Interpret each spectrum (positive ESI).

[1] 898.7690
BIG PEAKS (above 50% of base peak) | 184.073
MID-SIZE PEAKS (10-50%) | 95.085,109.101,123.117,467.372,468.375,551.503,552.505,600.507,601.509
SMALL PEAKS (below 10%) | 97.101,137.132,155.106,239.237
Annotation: By mass alone: 155.106 C9H15O2+, 137.132 C10H17+, 123.117 C9H15+, 109.101 C8H13+, 97.101 C7H13+, 95.085 C7H11+. Formula: undetermined. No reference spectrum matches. Retention 70.1 min.

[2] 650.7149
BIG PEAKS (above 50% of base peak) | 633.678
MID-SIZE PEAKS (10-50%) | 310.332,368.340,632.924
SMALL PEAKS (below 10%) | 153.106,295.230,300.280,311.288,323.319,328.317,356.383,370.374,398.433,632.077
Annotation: Formula: undetermined. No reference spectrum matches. Retention 71.0 min.

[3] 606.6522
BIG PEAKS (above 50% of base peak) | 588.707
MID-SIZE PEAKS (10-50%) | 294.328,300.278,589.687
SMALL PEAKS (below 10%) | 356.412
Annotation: Reads as inorganic or metal-containing ion. Estimated probability 0.65. Retention 71.0 min.

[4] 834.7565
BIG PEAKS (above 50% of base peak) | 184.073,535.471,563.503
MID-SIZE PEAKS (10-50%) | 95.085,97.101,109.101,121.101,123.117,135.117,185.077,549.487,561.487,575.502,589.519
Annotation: By mass alone: 135.117 C10H15+, 123.117 C9H15+, 121.101 C9H13+, 109.101 C8H13+, 97.101 C7H13+, 95.085 C7H11+. Formula: undetermined. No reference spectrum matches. Retention 71.1 min.

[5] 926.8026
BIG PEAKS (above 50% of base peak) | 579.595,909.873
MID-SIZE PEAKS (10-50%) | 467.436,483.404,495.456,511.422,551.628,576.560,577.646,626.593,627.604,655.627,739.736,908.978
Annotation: Ion formula C59H106NO6+; adduct and structure open. What was isolated is the M+2 isotope of that ion. Retention 71.2 min.

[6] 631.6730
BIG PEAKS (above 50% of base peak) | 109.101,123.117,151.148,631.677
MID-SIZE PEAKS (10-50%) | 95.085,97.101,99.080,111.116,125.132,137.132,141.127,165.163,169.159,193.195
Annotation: By mass alone: 169.159 C11H21O+, 165.163 C12H21+, 151.148 C11H19+, 141.127 C9H17O+, 137.132 C10H17+, 125.132 C9H17+, 123.117 C9H15+, 111.116 C8H15+, 109.101 C8H13+, 97.101 C7H13+, 95.085 C7H11+. Formula: undetermined. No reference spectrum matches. Retention 71.2 min.

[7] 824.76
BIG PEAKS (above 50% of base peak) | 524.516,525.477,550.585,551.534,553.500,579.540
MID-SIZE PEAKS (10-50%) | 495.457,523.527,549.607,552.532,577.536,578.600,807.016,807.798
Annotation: Tentative composition C51H100NO6+. What was isolated is the M+2 isotope of that ion. Retention 71.4 min.

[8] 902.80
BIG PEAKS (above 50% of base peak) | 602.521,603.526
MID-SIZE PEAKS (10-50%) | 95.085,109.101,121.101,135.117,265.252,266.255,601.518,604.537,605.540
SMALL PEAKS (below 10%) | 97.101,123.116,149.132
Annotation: By mass alone: 149.132 C11H17+, 135.117 C10H15+, 123.116 C9H15+, 121.101 C9H13+, 109.101 C8H13+, 97.101 C7H13+, 95.085 C7H11+. Formula: undetermined. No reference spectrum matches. Retention 71.6 min.

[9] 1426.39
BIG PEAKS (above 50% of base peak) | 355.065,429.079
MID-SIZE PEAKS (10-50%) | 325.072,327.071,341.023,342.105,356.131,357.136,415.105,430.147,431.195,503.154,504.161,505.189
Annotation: Reads as siloxane background ion. A better scan would help confirm this. Estimated probability 0.93. Retention 71.7 min.

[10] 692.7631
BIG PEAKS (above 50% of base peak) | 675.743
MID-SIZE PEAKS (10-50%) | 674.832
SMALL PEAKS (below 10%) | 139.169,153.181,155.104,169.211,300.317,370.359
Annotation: Reads as inorganic or metal-containing ion. A better scan would help confirm this. Estimated probability 0.78. Retention 72.0 min.

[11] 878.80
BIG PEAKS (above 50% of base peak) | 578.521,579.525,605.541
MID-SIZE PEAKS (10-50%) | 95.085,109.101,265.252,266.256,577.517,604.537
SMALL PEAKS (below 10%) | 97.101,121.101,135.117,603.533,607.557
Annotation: By mass alone: 135.117 C10H15+, 121.101 C9H13+, 109.101 C8H13+, 97.101 C7H13+, 95.085 C7H11+. Formula: undetermined. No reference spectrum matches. Retention 72.1 min.

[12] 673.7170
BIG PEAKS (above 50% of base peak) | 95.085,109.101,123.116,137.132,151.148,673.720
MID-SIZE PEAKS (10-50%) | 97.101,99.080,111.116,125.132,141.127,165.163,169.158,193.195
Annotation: By mass alone: 169.158 C11H21O+, 165.163 C12H21+, 151.148 C11H19+, 141.127 C9H17O+, 137.132 C10H17+, 125.132 C9H17+, 123.116 C9H15+, 111.116 C8H15+, 109.101 C8H13+, 97.101 C7H13+, 95.085 C7H11+. Formula: undetermined. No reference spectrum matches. Retention 72.3 min.

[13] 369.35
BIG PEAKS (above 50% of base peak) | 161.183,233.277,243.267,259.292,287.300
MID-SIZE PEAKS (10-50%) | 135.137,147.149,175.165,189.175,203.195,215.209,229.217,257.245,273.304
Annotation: By mass alone: 147.149 C7H19N2O+. Formula: undetermined. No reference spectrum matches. Retention 72.5 min.

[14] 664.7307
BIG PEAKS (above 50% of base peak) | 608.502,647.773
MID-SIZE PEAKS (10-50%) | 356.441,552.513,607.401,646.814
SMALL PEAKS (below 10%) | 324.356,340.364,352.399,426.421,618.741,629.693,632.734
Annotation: Reads as inorganic or metal-containing ion. Estimated probability 0.65. Retention 72.5 min.

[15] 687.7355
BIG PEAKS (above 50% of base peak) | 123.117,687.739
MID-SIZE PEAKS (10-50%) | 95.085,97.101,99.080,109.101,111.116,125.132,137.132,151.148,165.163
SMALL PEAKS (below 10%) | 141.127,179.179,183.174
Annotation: By mass alone: 165.163 C12H21+, 151.148 C11H19+, 141.127 C9H17O+, 137.132 C10H17+, 125.132 C9H17+, 123.117 C9H15+, 111.116 C8H15+, 109.101 C8H13+, 99.080 C6H11O+, 97.101 C7H13+, 95.085 C7H11+. Formula: undetermined. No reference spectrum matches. Retention 72.6 min.

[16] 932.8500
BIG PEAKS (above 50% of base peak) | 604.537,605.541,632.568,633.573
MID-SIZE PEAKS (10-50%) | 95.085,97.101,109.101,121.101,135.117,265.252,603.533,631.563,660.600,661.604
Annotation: Tentative composition C59H112NO6+. What was isolated is the M+2 isotope of that ion. Retention 72.8 min.

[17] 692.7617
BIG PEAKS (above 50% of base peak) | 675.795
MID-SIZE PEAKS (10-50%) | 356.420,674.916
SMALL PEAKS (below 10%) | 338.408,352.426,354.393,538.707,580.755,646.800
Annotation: Reads as inorganic or metal-containing ion. Estimated probability 0.65. Retention 73.1 min.

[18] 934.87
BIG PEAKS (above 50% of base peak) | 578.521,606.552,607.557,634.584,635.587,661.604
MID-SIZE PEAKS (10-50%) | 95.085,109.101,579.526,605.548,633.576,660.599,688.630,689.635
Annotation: By mass alone: 109.101 C8H13+, 95.085 C7H11+. Formula: undetermined. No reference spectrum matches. Retention 73.4 min.

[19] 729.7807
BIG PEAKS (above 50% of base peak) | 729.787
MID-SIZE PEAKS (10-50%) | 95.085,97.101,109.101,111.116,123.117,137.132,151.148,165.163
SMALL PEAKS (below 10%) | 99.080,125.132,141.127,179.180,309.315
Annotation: By mass alone: 165.163 C12H21+, 151.148 C11H19+, 141.127 C9H17O+, 137.132 C10H17+, 125.132 C9H17+, 123.117 C9H15+, 111.116 C8H15+, 109.101 C8H13+, 97.101 C7H13+, 95.085 C7H11+. Formula: undetermined. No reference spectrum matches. Retention 73.4 min.

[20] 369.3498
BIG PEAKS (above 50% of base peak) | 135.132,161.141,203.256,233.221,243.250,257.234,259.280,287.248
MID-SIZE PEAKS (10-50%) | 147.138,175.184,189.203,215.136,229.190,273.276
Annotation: By mass alone: 147.138 C8H19O2+. Formula: undetermined. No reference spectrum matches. Retention 73.5 min.

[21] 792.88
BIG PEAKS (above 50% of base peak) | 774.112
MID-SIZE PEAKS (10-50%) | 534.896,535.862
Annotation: Tentative composition C54H112NO+. What was isolated is the M+2 isotope of that ion. Retention 73.6 min.

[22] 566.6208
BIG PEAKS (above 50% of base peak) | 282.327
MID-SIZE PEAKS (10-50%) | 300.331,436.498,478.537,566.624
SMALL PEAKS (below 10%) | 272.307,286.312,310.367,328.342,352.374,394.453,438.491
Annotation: Formula: undetermined. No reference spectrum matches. Retention 73.7 min.

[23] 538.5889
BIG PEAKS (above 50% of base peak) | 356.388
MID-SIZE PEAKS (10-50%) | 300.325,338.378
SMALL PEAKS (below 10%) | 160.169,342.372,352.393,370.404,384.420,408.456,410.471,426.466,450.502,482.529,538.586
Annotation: Formula: undetermined. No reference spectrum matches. Retention 73.8 min.

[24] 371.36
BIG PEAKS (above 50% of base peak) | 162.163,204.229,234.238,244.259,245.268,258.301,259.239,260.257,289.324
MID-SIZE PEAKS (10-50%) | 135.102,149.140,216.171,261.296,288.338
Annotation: By mass alone: 149.140 C5H17N4O+, 135.102 C6H15O3+. Formula: undetermined. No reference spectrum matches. Retention 74.1 min.

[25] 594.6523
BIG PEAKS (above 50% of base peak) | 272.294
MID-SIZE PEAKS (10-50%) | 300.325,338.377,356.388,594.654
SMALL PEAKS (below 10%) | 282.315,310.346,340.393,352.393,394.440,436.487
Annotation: Formula: undetermined. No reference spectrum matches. Retention 74.1 min.

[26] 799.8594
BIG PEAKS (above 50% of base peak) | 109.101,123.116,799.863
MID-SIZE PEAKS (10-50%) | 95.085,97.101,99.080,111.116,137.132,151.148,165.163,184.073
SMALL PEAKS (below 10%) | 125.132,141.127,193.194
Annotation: By mass alone: 165.163 C12H21+, 151.148 C11H19+, 141.127 C9H17O+, 137.132 C10H17+, 125.132 C9H17+, 123.116 C9H15+, 111.116 C8H15+, 109.101 C8H13+, 99.080 C6H11O+, 97.101 C7H13+, 95.085 C7H11+. Formula: undetermined. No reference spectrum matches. Retention 74.5 min.

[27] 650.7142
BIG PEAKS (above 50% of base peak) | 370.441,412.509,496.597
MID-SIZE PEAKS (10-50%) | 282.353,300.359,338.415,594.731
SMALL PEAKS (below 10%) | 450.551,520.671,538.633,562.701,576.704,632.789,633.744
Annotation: Reads as inorganic or metal-containing ion. Estimated probability 0.65. Retention 75.4 min.

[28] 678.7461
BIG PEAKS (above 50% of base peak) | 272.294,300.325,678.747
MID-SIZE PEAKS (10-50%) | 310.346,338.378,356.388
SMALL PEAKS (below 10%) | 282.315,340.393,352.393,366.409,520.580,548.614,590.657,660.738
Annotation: Formula: undetermined. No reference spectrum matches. Retention 75.6 min.

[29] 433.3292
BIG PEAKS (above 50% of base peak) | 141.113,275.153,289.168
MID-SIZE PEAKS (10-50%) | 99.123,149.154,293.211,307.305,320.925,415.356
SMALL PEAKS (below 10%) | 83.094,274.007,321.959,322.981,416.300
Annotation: Formula: undetermined. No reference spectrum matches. Retention 77.7 min.

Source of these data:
Sample origin: Homo sapiens
MS platform: LTQ Orbitrap Velos
Study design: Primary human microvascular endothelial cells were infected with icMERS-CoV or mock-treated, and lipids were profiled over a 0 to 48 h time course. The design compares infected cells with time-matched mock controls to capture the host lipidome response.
Treatment: mock infection
Material: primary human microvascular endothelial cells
Time: 36 h
Extract: MPLEx chloroform phase (lipids)
Method: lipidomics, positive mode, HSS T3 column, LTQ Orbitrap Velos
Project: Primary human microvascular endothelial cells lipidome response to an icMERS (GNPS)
Tags: omics, lipidomics, MERS-CoV
